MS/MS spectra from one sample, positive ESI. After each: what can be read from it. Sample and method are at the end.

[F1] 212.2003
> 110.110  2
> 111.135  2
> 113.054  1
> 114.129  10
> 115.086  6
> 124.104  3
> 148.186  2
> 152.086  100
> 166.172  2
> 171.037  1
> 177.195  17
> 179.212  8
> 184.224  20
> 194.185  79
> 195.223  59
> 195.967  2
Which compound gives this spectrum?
Tentative composition C13H26NO+. Some main peaks are unassigned, so the spectrum may be mixed. Elutes at 80.2 min.

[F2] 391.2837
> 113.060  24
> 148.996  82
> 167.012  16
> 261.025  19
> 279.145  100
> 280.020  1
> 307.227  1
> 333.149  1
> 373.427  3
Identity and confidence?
Tentative composition C24H39O4+. This scan alone may not settle the call. Some main peaks are unassigned, so the spectrum may be mixed. Elutes at 79.9 min.

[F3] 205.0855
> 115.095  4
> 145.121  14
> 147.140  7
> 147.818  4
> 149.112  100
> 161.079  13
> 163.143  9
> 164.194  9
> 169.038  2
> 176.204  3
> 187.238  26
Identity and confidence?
Tentative composition C12H13O3+. This scan alone may not settle the call. Some main peaks are unassigned, so the spectrum may be mixed. Elutes at 79.7 min.

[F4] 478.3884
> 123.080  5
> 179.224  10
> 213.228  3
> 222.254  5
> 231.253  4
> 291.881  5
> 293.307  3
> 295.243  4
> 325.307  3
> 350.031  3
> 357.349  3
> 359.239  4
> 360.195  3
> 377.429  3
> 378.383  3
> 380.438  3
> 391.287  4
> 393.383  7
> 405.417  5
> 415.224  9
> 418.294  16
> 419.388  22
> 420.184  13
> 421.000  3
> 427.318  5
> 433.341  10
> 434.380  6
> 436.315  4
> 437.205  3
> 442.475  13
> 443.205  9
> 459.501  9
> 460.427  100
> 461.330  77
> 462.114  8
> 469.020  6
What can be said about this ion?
Tentative composition C29H52NO4+. Elutes at 79.5 min.

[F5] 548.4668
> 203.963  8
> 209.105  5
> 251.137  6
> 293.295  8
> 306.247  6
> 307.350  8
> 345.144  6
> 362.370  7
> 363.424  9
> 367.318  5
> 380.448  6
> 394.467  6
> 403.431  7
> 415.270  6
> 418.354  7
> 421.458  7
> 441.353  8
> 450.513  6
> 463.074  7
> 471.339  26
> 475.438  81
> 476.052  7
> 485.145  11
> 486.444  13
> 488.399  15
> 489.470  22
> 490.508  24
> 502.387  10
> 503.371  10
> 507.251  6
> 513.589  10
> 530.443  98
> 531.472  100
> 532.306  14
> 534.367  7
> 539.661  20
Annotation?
Tentative composition C34H62NO4+. Elutes at 79.6 min.

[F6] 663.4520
> 439.202  6 <C26H32O4P+>
> 495.264  70 <C30H40O4P+>
> 551.326  100 <C34H48O4P+>
> 607.389  51 <C38H56O4P+>
> 663.452  9 <C42H64O4P+ precursor>
Identity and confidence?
Likely Tris(2,4-di-tert-butylphenyl)phosphate, CC(C)(C)c1ccc(OP(=O)(Oc2ccc(C(C)(C)C)cc2C(C)(C)C)Oc2ccc(C(C)(C)C)cc2C(C)(C)C)c(C(C)(C)C)c1 or a close isomer (C42H63O4P, [M+H]+). Estimated probability 0.75. Elutes at 79.8 min.
Candidates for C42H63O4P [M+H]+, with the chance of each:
Tris(2,4-di-tert-butylphenyl)phosphate, CC(C)(C)c1ccc(OP(=O)(Oc2ccc(C(C)(C)C)cc2C(C)(C)C)Oc2ccc(C(C)(C)C)cc2C(C)(C)C)c(C(C)(C)C)c1: 0.49
tris(3,5-ditert-butylphenyl) phosphate, CC(C)(C)c1cc(OP(=O)(Oc2cc(C(C)(C)C)cc(C(C)(C)C)c2)Oc2cc(C(C)(C)C)cc(C(C)(C)C)c2)cc(C(C)(C)C)c1: 0.04
something else: 0.47

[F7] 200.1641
> 97.076  3
> 98.096  14 <C6H12N+>
> 99.080  3
> 116.107  83 <C6H14NO+>
> 139.123  30
> 140.107  10 <C8H14NO+>
> 140.126  17
> 158.117  100 <C8H16NO2+>
> 158.152  2
> 200.164  39 <C11H22NO2+ precursor>
Which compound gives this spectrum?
Likely formula C11H21NO2 ([M+H]+, ion C11H22NO2+). Estimated probability 0.74. Elutes at 79.5 min.

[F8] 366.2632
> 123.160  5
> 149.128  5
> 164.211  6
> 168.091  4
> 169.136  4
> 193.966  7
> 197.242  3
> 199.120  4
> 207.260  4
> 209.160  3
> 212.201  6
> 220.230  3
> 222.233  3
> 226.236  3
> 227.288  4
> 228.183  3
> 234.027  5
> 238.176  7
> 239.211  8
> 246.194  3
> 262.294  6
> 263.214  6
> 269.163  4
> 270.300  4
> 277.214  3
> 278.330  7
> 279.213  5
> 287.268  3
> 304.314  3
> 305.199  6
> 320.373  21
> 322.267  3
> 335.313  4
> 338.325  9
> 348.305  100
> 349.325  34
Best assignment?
Tentative composition C21H36NO4+. Some main peaks are unassigned, so the spectrum may be mixed. Elutes at 80.2 min.

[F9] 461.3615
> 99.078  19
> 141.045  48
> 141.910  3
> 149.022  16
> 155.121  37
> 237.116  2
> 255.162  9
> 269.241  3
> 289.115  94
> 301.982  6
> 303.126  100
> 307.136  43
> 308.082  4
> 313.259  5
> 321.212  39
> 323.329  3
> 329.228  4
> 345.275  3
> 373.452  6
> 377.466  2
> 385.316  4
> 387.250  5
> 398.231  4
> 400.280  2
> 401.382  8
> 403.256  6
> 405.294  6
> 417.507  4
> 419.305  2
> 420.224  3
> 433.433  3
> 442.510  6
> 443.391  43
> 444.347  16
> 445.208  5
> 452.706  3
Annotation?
Tentative composition C29H49O4+. This scan alone may not settle the call. Some main peaks are unassigned, so the spectrum may be mixed. Elutes at 80.1 min.

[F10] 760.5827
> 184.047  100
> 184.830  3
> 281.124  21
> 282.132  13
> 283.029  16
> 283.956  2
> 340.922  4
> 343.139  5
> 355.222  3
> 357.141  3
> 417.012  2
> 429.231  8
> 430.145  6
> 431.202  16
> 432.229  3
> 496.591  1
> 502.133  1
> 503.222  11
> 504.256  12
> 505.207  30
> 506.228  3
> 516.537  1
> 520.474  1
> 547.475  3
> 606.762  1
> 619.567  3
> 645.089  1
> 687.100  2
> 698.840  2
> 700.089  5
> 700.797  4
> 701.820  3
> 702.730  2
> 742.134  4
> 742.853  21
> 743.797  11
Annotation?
The ion is C42H83NO8P+. Elutes at 79.7 min.

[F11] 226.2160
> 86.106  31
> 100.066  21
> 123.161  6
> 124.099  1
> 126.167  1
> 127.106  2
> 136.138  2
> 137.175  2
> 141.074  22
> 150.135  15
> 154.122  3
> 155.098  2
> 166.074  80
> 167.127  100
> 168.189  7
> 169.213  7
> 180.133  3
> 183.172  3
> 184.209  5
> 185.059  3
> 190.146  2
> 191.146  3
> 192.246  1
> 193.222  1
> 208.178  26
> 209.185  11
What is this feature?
Tentative composition C14H28NO+. This scan alone may not settle the call. Some main peaks are unassigned, so the spectrum may be mixed. Elutes at 80.1 min.

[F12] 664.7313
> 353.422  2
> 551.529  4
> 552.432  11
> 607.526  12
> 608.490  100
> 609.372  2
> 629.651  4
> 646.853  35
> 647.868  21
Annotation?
Likely inorganic or metal-containing ion. This scan alone may not settle the call. Estimated probability 0.74. Elutes at 79.8 min.

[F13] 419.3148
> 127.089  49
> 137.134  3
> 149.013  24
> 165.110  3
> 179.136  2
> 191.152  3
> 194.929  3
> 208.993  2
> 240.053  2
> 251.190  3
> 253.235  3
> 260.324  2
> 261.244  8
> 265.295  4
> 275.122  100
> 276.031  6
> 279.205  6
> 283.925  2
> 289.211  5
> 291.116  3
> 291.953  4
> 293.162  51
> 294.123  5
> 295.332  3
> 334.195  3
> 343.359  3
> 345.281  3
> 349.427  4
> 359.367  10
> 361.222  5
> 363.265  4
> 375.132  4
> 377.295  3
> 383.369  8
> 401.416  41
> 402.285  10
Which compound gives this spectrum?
Tentative composition C26H43O4+. This scan alone may not settle the call. Some main peaks are unassigned, so the spectrum may be mixed. Elutes at 79.6 min.

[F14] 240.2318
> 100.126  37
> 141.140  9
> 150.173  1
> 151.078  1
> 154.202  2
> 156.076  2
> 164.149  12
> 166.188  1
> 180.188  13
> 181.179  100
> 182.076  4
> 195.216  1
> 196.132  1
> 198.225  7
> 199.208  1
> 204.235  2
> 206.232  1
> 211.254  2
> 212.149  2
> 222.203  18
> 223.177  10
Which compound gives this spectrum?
Tentative composition C15H30NO+. This scan alone may not settle the call. Some main peaks are unassigned, so the spectrum may be mixed. Elutes at 80.0 min.

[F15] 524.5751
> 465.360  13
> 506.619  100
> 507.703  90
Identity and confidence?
Tentative composition C35H74NO+. Elutes at 80.3 min.

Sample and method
Source: Homo sapiens
Mass spectrometer: LTQ Orbitrap Velos
Preparation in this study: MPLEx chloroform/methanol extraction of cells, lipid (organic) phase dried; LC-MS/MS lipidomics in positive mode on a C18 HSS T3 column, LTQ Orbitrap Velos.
Run details: method: lipidomics LC-MS/MS, HSST3 column, positive mode; time: 0 h; treatment: mock infection (control); material: primary lung fibroblasts
Dataset: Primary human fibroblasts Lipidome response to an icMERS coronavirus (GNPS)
